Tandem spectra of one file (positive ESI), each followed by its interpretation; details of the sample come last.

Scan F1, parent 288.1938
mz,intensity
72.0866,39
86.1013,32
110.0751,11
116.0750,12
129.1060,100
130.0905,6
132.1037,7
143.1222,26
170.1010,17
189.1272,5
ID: Likely formula C13H25N3O4 ([M+H]+, ion C13H26N3O4+). Much of the strong signal is not assigned to this ion. RT 178 s.

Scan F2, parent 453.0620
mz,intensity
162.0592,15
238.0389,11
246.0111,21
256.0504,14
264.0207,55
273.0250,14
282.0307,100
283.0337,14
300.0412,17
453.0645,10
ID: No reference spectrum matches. Candidate ion formulas, none certain: C18H17N2O10S+ (score 0.17, explains 98%). RT 160 s.

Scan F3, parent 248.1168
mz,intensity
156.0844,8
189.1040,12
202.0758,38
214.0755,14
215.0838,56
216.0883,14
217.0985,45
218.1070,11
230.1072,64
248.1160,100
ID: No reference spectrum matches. Candidate ion formulas, none certain: C10H19ClN3O2+ (score 0.14, explains 62%). Precursor loses H2O to 230.1072, CH2O to 218.1070, C2H6O to 202.0758. RT 151 s.

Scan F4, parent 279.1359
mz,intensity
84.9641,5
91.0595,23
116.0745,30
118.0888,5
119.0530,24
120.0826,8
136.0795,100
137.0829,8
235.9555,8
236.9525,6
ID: The ion is C14H19N2O4+. This scan alone may not settle the call. Much of the strong signal is not assigned to this ion. RT 109 s.

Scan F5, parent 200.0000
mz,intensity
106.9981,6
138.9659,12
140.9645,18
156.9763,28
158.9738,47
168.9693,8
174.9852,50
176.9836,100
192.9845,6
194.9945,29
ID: Reads as inorganic or metal-containing ion. RT 137 s.

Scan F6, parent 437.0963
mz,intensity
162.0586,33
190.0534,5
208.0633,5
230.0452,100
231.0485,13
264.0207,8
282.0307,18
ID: Ion formula probably C20H18N2NaO8+. RT 160 s.
Peak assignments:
- m/z 208.0633 C10H10NO4+
- m/z 230.0452 C10H9NNaO4+

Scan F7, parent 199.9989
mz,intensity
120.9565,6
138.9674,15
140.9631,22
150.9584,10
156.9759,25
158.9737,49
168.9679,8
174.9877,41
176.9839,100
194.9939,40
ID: Reads as inorganic or metal-containing ion. RT 95 s.

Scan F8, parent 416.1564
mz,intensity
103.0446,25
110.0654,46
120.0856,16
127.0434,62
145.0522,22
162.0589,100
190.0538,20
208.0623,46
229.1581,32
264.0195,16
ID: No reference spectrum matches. Formula: undetermined. RT 165 s.

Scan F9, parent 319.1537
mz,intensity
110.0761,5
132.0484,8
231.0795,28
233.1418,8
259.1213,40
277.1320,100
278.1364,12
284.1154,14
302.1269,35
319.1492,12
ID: Ion formula probably C14H19N6O3+. RT 171 s.
Peak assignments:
- m/z 231.0795 C12H11N2O3+ loss of C2H8N4
- m/z 233.1418 C12H17N4O+ loss of C2H2N2O2
- m/z 259.1213 C13H15N4O2+ loss of CH4N2O
- m/z 277.1320 C13H17N4O3+ loss of CH2N2
- m/z 284.1154 C14H14N5O2+ loss of H2O + NH3
- m/z 302.1269 C14H16N5O3+ loss of NH3

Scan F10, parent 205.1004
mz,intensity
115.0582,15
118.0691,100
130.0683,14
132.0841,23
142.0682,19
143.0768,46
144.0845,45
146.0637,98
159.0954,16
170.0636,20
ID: Likely formula C11H12N2O2 ([M+H]+, ion C11H13N2O2+). Much of the strong signal is not assigned to this ion. RT 94 s.

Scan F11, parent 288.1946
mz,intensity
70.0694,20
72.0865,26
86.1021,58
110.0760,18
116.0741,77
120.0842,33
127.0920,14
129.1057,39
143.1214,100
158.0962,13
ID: Ion formula probably C13H26N3O4+. This scan alone may not settle the call. Much of the strong signal is not assigned to this ion. RT 171 s.

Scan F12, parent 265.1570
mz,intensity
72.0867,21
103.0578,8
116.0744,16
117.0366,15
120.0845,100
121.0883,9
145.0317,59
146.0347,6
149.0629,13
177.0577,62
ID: Likely formula C14H20N2O3 ([M+H]+, ion C14H21N2O3+). Much of the strong signal is not assigned to this ion. RT 169 s.

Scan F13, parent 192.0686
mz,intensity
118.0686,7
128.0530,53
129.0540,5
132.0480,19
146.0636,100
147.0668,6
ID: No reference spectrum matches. Formula: undetermined. Precursor loses CH2O2 to 146.0636, C2H4O2 to 132.0480, CH2O2 + H2O to 128.0530. RT 182 s.

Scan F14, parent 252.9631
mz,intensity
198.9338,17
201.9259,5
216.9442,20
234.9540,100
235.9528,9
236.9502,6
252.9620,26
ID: Reads as inorganic or metal-containing ion. RT 118 s.

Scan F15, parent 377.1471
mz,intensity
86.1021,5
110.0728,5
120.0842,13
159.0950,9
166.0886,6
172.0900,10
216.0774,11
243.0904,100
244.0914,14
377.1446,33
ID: Likely Riboflavin, Cc1cc2nc3c(=O)[nH]c(=O)nc-3n(CC(O)C(O)C(O)CO)c2cc1C (C17H20N4O6, [M+H]+). RT 191 s.
Peak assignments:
- m/z 110.0728 C5H8N3+
- m/z 166.0886 C9H12NO2+
- m/z 172.0900 C12H12O+•
- m/z 216.0774 C8H12N2O5+•
Structure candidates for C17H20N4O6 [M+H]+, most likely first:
- Riboflavin, Cc1cc2nc3c(=O)[nH]c(=O)nc-3n(CC(O)C(O)C(O)CO)c2cc1C: 0.87
- not listed: 0.13

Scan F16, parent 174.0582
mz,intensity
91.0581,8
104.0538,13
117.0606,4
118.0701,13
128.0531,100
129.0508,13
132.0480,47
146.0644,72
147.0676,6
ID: Ion formula probably C7H12NO2S+. This ion alone may not settle the call. RT 185 s.

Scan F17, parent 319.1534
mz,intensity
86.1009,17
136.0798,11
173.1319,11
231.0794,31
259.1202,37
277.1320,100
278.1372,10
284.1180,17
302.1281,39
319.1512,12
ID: Ion formula probably C14H19N6O3+. This scan alone may not settle the call. RT 173 s.
Peak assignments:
- m/z 231.0794 C12H11N2O3+ loss of C2H8N4
- m/z 259.1202 C13H15N4O2+ loss of CH4N2O
- m/z 277.1320 C13H17N4O3+ loss of CH2N2
- m/z 284.1180 C14H14N5O2+ loss of H2O + NH3
- m/z 302.1281 C14H16N5O3+ loss of NH3
- m/z 319.1512 C14H19N6O3+ precursor

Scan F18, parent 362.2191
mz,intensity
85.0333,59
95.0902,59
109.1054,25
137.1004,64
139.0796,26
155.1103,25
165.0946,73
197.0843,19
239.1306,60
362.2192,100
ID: Ion formula probably C17H32NO7+. Much of the strong signal is not assigned to this ion. RT 179 s.

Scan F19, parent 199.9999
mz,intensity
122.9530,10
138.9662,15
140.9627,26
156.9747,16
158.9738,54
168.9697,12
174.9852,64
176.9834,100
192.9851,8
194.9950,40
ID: Reads as inorganic or metal-containing ion. RT 104 s.

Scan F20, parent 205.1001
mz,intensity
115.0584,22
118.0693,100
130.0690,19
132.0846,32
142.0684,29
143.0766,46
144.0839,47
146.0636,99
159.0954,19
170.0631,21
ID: Likely formula C11H12N2O2 ([M+H]+, ion C11H13N2O2+). Much of the strong signal is not assigned to this ion. RT 106 s.

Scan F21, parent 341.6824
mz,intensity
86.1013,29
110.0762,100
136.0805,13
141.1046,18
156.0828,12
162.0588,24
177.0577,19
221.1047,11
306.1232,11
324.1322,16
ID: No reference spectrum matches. Formula: undetermined. RT 175 s.

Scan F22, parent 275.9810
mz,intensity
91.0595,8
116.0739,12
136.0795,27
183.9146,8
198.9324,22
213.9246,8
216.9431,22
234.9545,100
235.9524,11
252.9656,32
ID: Reads as inorganic or metal-containing ion. RT 117 s.

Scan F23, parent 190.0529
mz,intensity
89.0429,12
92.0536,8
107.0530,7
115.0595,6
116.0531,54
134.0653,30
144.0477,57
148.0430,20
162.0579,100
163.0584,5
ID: Reads as metal adduct ion. RT 157 s.

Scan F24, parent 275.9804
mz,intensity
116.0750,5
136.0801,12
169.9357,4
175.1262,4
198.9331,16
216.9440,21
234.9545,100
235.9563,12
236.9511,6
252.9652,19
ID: Reads as inorganic or metal-containing ion. RT 119 s.

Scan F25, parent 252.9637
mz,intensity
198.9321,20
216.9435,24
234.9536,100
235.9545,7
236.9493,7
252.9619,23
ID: Reads as inorganic or metal-containing ion. RT 126 s.

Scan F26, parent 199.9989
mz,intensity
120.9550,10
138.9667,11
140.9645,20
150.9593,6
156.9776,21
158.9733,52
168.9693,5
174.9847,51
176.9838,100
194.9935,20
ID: Reads as inorganic or metal-containing ion. RT 98 s.

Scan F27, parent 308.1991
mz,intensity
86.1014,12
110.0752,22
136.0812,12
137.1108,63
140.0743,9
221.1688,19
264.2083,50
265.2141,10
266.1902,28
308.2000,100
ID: Ion formula probably C16H26N3O3+. This spectrum alone may not be enough to confirm it. RT 152 s.

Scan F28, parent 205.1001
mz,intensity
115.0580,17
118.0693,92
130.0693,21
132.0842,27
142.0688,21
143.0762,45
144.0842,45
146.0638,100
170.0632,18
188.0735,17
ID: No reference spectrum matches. Formula: undetermined. Precursor loses H2O + NH3 to 170.0632, C2H5NO2 to 130.0693. RT 93 s.

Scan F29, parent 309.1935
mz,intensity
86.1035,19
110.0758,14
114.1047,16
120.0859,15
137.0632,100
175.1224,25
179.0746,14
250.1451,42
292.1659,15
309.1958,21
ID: Likely formula C15H24N4O3 ([M+H]+, ion C15H25N4O3+). Much of the strong signal is not assigned to this ion. RT 168 s.

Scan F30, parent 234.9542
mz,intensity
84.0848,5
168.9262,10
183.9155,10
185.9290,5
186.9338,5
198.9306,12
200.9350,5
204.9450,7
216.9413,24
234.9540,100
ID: Reads as inorganic or metal-containing ion. RT 120 s.

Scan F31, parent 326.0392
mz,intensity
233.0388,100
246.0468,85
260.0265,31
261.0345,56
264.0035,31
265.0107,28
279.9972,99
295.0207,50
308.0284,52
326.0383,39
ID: Likely Urothion, CSc1c(C(O)CO)sc2nc3nc(N)[nH]c(=O)c3nc12 (C11H11N5O3S2, [M+H]+). RT 164 s.
Peak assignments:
- m/z 246.0468 C10H8N5OS+ loss of CH4O2S
- m/z 260.0265 C10H6N5O2S+ loss of CH6OS
- m/z 261.0345 C10H7N5O2S+•
- m/z 264.0035 C9H6N5OS2+ (*c1sc2nc3nc(N)[nH]c(=O)c3nc2c1SC)
- m/z 265.0107 C9H7N5OS2+•
- m/z 279.9972 C9H6N5O2S2+ loss of C2H6O
- m/z 295.0207 C10H9N5O2S2+•
- m/z 308.0284 C11H10N5O2S2+ loss of H2O
- m/z 326.0383 C11H12N5O3S2+ precursor
Structure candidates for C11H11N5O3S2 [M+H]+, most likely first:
- Urothion, CSc1c(C(O)CO)sc2nc3nc(N)[nH]c(=O)c3nc12: 0.80
- not listed: 0.20

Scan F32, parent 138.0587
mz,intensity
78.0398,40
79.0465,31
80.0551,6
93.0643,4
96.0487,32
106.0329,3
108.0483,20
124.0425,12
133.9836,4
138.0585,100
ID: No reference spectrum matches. Formula: undetermined. Precursor loses CH2O to 108.0483, C2H2O to 96.0487. RT 130 s.

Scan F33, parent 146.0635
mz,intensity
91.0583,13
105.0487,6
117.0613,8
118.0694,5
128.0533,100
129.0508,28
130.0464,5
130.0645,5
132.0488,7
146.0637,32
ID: Ion formula probably C6H12NOS+. This scan alone may not settle the call. RT 183 s.
Peak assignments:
- m/z 91.0583 C4H11S+ loss of C2HNO
- m/z 118.0694 C5H12NS+ loss of CO
- m/z 128.0533 C6H10NS+ loss of H2O
- m/z 132.0488 C5H10NOS+ loss of CH2
- m/z 146.0637 C6H12NOS+ precursor

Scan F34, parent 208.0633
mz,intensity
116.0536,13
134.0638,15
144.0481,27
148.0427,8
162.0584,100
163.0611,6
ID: The ion is C7H14NO4S+. This scan alone may not settle the call. RT 156 s.

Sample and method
Species: Mus musculus
Mass spectrometer: impact
Method: LC-MS C18 positive ESI, maXis Impact
Extract: 50% methanol
Treatment: uninfected control
Time: day 3 post-infection
Latitude and longitude as deposited: 32.84 N, 117.26 W
Material: feces
Health: healthy
Infection phase: post
Keywords: Chagas, fecal, Trypanosoma cruzi
Repository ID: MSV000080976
